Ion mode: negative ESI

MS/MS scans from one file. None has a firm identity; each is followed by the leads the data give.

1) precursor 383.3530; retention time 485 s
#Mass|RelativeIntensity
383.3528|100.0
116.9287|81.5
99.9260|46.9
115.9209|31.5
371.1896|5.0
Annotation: Ion formula C24H47O3-; adduct and structure open. This scan alone may not settle the call.

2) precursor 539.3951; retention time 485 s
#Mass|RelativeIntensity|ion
539.3962|100.0|C31H55O7- (precursor)
255.2332|77.1|C16H31O2-
183.1392|70.1|C11H19O2-
165.1285|8.3|C11H17O-
Annotation: Tentative composition C31H55O7-.

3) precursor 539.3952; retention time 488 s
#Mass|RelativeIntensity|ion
383.3529|100.0|C24H47O3-
539.3952|72.6|C31H55O7- (precursor)
384.3563|27.2|
Annotation: Tentative composition C31H55O7-. (p = 0.83)
